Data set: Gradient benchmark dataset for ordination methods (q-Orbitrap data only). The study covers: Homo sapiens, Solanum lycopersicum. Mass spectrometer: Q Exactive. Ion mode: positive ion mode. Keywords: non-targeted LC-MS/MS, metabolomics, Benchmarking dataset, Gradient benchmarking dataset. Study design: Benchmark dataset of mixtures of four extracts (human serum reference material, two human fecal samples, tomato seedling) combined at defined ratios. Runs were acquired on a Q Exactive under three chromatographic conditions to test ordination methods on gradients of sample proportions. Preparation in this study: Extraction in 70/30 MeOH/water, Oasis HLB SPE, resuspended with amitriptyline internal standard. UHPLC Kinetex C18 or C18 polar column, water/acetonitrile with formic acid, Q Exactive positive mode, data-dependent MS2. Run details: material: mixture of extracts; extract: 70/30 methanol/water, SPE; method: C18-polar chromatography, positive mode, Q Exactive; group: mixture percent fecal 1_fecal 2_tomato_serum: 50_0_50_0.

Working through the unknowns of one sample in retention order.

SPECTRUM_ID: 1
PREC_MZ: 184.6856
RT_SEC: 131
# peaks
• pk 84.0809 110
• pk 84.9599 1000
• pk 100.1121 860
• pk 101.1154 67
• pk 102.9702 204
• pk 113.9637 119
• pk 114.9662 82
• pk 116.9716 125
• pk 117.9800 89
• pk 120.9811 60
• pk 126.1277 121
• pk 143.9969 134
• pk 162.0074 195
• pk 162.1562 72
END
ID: No confident formula. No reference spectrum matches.

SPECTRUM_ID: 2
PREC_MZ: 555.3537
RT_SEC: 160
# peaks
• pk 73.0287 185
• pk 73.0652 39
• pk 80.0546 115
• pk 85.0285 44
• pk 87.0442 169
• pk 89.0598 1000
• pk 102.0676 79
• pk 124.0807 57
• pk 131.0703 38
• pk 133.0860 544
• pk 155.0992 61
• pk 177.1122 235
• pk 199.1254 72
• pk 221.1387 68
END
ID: Tentative formulas, best first: C30H51O9+ (80% of fragment height). Under C30H51O9+: fragment formulas: 221.1387 C10H21O5+, 177.1122 C8H17O4+, 133.0860 C6H13O3+, 89.0598 C4H9O2+, 87.0442 C4H7O2+, 85.0285 C4H5O2+, 73.0287 C3H5O2+. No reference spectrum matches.

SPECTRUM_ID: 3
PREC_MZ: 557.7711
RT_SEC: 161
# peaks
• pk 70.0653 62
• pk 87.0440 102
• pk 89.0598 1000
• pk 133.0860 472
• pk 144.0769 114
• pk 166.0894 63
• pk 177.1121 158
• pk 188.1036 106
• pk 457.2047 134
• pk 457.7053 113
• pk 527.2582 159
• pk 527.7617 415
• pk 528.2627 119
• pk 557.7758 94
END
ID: Fragments with one fitting formula: 144.0769 C5H10N3O2+, 133.0860 C6H13O3+, 89.0598 C4H9O2+, 87.0440 C4H7O2+, 70.0653 C4H8N+. No confident formula. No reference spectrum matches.

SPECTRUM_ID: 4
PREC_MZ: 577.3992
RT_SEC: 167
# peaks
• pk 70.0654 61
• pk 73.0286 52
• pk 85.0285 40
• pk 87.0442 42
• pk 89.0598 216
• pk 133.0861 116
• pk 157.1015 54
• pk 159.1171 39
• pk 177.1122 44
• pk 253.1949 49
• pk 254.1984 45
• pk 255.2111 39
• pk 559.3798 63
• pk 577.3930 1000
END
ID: Fragments with one fitting formula: 159.1171 C12H15+, 157.1015 C12H13+, 133.0861 C6H13O3+, 89.0598 C4H9O2+, 87.0442 C4H7O2+, 85.0285 C4H5O2+, 73.0286 C3H5O2+, 70.0654 C4H8N+. No confident formula. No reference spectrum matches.

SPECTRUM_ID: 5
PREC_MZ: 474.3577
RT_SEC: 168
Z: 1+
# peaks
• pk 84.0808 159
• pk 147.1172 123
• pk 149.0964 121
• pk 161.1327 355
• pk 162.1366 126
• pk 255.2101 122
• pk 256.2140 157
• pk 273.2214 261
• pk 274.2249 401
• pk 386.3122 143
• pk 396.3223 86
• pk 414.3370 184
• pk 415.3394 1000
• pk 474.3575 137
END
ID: The ion is C29H48NO4+. Much of the strong signal is not assigned to this ion.

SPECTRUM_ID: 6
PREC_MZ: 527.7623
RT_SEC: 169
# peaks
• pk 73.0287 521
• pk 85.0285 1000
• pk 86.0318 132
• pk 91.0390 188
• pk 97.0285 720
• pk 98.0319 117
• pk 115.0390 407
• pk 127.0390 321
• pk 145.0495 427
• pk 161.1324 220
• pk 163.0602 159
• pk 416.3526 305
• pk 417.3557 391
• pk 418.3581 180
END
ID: Fragments with one fitting formula: 163.0602 C6H11O5+, 161.1324 C12H17+, 145.0495 C6H9O4+, 127.0390 C6H7O3+, 115.0390 C5H7O3+, 97.0285 C5H5O2+, 91.0390 C3H7O3+, 85.0285 C4H5O2+, 73.0287 C3H5O2+. No confident formula. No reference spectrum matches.

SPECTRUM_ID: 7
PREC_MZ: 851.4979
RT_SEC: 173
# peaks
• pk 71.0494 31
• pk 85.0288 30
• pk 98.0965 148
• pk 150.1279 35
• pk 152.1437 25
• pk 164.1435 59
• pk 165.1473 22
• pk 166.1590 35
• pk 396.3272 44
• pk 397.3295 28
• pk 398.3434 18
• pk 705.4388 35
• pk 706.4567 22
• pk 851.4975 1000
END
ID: Precursor loses C6H10O4 to 705.4388. Fragments with one fitting formula: 166.1590 C11H20N+, 164.1435 C11H18N+, 152.1437 C10H18N+, 150.1279 C10H16N+, 98.0965 C6H12N+, 85.0288 C4H5O2+, 71.0494 C4H7O+. No confident formula. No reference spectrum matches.

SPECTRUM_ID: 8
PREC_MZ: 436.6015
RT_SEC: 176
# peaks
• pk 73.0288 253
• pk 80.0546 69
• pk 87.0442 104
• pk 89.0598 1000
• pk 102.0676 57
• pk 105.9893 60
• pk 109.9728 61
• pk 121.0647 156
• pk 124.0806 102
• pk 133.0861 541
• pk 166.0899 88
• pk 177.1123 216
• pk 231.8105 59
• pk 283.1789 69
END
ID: Fragments with one fitting formula: 133.0861 C6H13O3+, 121.0647 C8H9O+, 89.0598 C4H9O2+, 87.0442 C4H7O2+, 73.0288 C3H5O2+. No confident formula. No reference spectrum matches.

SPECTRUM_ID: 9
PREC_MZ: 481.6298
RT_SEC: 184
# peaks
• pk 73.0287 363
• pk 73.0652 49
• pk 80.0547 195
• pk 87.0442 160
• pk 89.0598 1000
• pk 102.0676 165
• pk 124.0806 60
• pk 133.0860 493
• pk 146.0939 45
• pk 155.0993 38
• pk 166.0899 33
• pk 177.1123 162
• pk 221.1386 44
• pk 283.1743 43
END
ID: Fragments with one fitting formula: 133.0860 C6H13O3+, 89.0598 C4H9O2+, 87.0442 C4H7O2+, 73.0287 C3H5O2+. No confident formula. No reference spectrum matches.

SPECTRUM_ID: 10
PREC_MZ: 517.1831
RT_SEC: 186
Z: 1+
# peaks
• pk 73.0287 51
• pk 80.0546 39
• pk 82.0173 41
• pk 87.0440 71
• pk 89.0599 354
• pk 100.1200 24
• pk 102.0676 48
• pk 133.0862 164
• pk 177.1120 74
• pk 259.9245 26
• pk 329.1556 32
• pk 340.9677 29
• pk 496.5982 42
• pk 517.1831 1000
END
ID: Fragments with one fitting formula: 133.0862 C6H13O3+, 89.0599 C4H9O2+, 87.0440 C4H7O2+, 73.0287 C3H5O2+. Tentative formulas, best first: C25H29N2O10+ (66% of fragment height). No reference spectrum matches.

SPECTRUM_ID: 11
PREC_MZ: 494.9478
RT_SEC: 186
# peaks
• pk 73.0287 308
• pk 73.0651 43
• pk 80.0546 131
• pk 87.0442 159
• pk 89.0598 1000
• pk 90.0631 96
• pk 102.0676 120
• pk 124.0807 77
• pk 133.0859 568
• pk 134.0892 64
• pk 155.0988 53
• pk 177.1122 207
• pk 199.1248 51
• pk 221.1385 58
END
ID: Fragments with one fitting formula: 133.0859 C6H13O3+, 89.0598 C4H9O2+, 87.0442 C4H7O2+, 73.0287 C3H5O2+. Tentative formulas, best first: C21H13BrKO7+ (54% of fragment height). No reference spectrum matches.

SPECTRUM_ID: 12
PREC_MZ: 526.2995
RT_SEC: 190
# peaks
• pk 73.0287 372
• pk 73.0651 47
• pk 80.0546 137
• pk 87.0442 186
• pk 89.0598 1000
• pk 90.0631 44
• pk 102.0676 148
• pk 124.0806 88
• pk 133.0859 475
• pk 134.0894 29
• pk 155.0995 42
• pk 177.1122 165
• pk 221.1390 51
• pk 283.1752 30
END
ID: Fragments with one fitting formula: 133.0859 C6H13O3+, 89.0598 C4H9O2+, 87.0442 C4H7O2+, 73.0287 C3H5O2+. No confident formula. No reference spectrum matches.

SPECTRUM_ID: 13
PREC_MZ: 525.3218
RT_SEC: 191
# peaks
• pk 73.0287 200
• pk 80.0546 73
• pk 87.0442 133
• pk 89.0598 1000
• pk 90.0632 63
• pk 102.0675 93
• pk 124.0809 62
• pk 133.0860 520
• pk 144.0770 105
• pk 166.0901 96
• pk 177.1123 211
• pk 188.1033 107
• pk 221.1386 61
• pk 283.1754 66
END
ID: Fragments with one fitting formula: 144.0770 C5H10N3O2+, 133.0860 C6H13O3+, 89.0598 C4H9O2+, 87.0442 C4H7O2+, 73.0287 C3H5O2+. No confident formula. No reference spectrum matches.

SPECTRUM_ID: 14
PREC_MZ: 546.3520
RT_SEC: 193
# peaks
• pk 73.0287 342 <C3H5O2+>
• pk 73.0651 47 <C4H9O+>
• pk 80.0546 153
• pk 87.0442 200 <C4H7O2+>
• pk 89.0598 1000
• pk 102.0676 154
• pk 124.0807 103
• pk 133.0860 546
• pk 146.0938 50
• pk 155.0991 65
• pk 164.1043 38
• pk 177.1122 215
• pk 199.1254 58
• pk 221.1385 75
END
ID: Tentatively CC(CCC(=O)O)C1CCC2C3C(O)CC4CC(NC(Cc5cnc[nH]5)C(=O)O)CCC4(C)C3CC(O)C12C or a related isomer (C30H47N3O6, [M+H]+). Estimated probability 0.51.
Possible structures for C30H47N3O6 [M+H]+ (probability): CC(CCC(=O)O)C1CCC2C3C(O)CC4CC(NC(Cc5cnc[nH]5)C(=O)O)CCC4(C)C3CC(O)C12C 11%; His-CA, CC(CCC(=O)NC(Cc1cnc[nH]1)C(=O)O)C1CCC2C3C(O)CC4CC(O)CCC4(C)C3CC(O)C12C 4%; not listed 85%

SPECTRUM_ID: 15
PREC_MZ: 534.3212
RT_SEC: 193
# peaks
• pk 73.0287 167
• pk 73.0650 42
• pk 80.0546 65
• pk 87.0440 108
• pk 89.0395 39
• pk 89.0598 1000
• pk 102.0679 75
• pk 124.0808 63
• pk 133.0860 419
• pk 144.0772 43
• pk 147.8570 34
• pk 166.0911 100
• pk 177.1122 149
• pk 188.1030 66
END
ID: Fragments with one fitting formula: 133.0860 C6H13O3+, 89.0598 C4H9O2+, 87.0440 C4H7O2+, 73.0287 C3H5O2+. No confident formula. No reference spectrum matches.

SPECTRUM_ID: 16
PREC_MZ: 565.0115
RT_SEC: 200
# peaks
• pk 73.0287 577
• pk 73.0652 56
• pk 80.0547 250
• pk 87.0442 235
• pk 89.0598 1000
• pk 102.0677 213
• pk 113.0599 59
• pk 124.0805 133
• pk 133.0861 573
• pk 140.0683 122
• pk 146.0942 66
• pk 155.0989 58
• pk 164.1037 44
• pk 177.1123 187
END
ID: Fragments with one fitting formula: 133.0861 C6H13O3+, 113.0599 C6H9O2+, 89.0598 C4H9O2+, 87.0442 C4H7O2+, 73.0652 C4H9O+, 73.0287 C3H5O2+. No confident formula. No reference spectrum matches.

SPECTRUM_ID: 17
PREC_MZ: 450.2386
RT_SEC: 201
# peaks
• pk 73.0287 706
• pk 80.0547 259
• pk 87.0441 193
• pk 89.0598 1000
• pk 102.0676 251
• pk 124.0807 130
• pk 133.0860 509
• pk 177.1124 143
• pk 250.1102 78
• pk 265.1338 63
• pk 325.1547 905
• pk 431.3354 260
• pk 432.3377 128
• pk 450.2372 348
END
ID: Fragments with one fitting formula: 133.0860 C6H13O3+, 89.0598 C4H9O2+, 87.0441 C4H7O2+, 73.0287 C3H5O2+. Tentative formulas, best first: C22H38NNaO5P+ (80% of fragment height). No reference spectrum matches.

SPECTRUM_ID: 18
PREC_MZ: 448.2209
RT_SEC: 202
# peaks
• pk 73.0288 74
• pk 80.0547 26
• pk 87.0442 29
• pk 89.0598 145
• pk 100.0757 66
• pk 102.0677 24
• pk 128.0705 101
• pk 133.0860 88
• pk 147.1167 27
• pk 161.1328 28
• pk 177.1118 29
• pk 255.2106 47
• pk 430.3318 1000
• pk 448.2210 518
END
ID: Fragments with one fitting formula: 133.0860 C6H13O3+, 128.0705 C6H10NO2+, 100.0757 C5H10NO+, 89.0598 C4H9O2+, 73.0288 C3H5O2+. No confident formula. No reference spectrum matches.

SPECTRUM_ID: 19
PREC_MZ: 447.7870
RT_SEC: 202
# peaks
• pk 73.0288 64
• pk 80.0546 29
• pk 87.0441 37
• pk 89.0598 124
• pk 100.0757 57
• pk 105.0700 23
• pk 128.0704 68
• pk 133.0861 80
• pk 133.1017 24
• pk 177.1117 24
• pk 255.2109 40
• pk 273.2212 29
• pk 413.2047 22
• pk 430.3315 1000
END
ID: Fragments with one fitting formula: 133.0861 C6H13O3+, 128.0704 C6H10NO2+, 100.0757 C5H10NO+, 89.0598 C4H9O2+, 73.0288 C3H5O2+. No confident formula. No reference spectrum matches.

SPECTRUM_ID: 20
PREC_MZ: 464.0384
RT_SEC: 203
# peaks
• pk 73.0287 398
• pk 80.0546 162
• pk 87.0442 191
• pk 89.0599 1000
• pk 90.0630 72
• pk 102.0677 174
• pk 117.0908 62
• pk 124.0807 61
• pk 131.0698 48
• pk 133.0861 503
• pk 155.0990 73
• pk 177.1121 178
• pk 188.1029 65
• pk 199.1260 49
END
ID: Fragments with one fitting formula: 133.0861 C6H13O3+, 117.0908 C6H13O2+, 89.0599 C4H9O2+, 87.0442 C4H7O2+, 73.0287 C3H5O2+. No confident formula. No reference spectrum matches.

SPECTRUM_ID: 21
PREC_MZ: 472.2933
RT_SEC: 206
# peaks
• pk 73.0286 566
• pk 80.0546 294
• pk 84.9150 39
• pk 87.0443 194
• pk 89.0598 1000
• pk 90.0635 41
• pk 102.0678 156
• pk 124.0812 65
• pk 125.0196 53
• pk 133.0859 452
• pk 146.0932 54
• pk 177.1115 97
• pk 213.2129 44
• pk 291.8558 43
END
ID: Fragments with one fitting formula: 133.0859 C6H13O3+, 89.0598 C4H9O2+, 87.0443 C4H7O2+, 73.0286 C3H5O2+. No confident formula. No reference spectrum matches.

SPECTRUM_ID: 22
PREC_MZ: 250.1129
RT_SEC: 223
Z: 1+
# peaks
• pk 134.0468 91 <C5H4N5+>
• pk 165.0231 64 <C6H5N4S+ (C5H11N lost)>
• pk 182.0496 1000 <C6H8N5S+ (C5H8 lost)>
• pk 185.9279 59
• pk 194.0496 132 <C7H8N5S+ (C4H8 lost)>
• pk 203.9389 171
• pk 208.9439 88
• pk 226.9544 172
• pk 250.1122 553 <C11H16N5S+ precursor>
END
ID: Likely formula C11H15N5S ([M+H]+, ion C11H16N5S+). This scan alone may not settle the call. Estimated probability 0.88.
Possible structures for C11H15N5S [M+H]+ (probability): N-(3-methylbut-2-enyl)-2-methylsulfanyl-7H-purin-6-amine, CSc1nc(NCC=C(C)C)c2[nH]cnc2n1 28%; not listed 72%

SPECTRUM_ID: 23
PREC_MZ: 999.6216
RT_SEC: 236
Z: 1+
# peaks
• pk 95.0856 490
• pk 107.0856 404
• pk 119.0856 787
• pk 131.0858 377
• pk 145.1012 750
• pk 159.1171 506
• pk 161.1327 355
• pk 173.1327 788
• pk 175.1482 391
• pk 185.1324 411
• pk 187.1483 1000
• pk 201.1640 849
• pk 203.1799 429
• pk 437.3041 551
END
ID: Fragments with one fitting formula: 173.1327 C13H17+, 161.1327 C12H17+, 159.1171 C12H15+, 145.1012 C11H13+, 131.0858 C10H11+, 119.0856 C9H11+, 107.0856 C8H11+, 95.0856 C7H11+. No confident formula. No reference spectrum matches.

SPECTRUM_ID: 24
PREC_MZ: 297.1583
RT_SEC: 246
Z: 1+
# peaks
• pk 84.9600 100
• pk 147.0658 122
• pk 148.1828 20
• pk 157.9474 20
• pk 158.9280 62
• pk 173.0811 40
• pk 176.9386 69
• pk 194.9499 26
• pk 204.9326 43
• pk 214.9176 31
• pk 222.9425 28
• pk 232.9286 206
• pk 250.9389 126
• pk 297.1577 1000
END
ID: Fragments with one fitting formula: 147.0658 C6H11O4+. No confident formula. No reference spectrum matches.

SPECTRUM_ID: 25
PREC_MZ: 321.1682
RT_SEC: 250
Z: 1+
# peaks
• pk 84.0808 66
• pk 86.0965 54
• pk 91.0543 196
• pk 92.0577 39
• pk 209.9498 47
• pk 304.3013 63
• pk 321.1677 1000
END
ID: Fragments with one fitting formula: 91.0543 C7H7+, 86.0965 C5H12N+, 84.0808 C5H10N+. No confident formula. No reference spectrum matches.

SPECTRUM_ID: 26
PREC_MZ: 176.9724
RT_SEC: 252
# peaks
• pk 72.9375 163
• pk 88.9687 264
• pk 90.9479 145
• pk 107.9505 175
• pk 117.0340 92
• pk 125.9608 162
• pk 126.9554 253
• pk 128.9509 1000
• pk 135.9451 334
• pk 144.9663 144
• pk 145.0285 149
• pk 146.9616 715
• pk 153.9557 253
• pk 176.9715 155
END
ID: Likely inorganic or metal-containing ion. Estimated probability 0.80.

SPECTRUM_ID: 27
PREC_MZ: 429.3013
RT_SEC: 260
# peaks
• pk 95.0858 198 <C7H11+>
• pk 107.0856 216 <C8H11+>
• pk 109.0648 164 <C7H9O+>
• pk 121.0649 224 <C8H9O+>
• pk 125.0960 230 <C8H13O+>
• pk 165.1271 144 <C11H17O+>
• pk 185.1329 216 <C14H17+>
• pk 229.1582 257 <C16H21O+>
• pk 267.1744 144 <C19H23O+>
• pk 285.1850 148 <C19H25O2+>
• pk 315.2335 345
• pk 393.2791 429 <C27H37O2+ (2 H2O lost)>
• pk 411.2898 1000 <C27H39O3+ (H2O lost)>
• pk 429.3014 929 <C27H41O4+ precursor>
END
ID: Tentative composition C27H41O4+. Estimated probability 0.86.

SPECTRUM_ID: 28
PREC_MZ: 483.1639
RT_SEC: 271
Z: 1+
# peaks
• pk 103.0541 268 <C8H7+>
• pk 121.0654 40 <C8H9O+>
• pk 131.0493 1000 <C9H7O+>
• pk 133.0647 61 <C9H9O+>
• pk 147.0440 77 <C9H7O2+>
• pk 161.0598 283 <C10H9O2+>
• pk 162.1124 96
• pk 163.0755 189 <C10H11O2+>
• pk 185.0569 101 <C10H10NaO2+>
• pk 225.1642 54 <C17H21+>
• pk 306.3158 53
END
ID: Tentatively COc1cc(C(O)C(COC(C)=O)Oc2ccc(C=CCOC(C)=O)cc2OC)ccc1O or a related isomer (C24H28O9, [M+Na]+). Estimated probability 0.52.
Possible structures for C24H28O9 [M+Na]+ (probability): COc1cc(C(O)C(COC(C)=O)Oc2ccc(C=CCOC(C)=O)cc2OC)ccc1O 31%; COc1cc(C(O)C(COC(C)=O)Oc2ccc(C=CCOC(C)=O)cc2)cc(OC)c1O 4%; not listed 65%

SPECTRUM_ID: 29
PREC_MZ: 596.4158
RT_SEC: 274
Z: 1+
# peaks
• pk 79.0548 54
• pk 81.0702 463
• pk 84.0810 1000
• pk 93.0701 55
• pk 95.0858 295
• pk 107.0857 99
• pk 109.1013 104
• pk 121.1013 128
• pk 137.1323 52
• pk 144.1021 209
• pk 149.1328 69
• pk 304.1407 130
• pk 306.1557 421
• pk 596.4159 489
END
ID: Tentative formulas, best first: C33H58NO8+ (84% of fragment height). Under C33H58NO8+: fragments: 306.1557 C13H24NO7+, 149.1328 C11H17+, 144.1021 C7H14NO2+, 137.1323 C10H17+, 109.1013 C8H13+, 107.0857 C8H11+, 95.0858 C7H11+, 93.0701 C7H9+, 84.0810 C5H10N+, 81.0702 C6H9+, 79.0548 C6H7+. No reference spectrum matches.
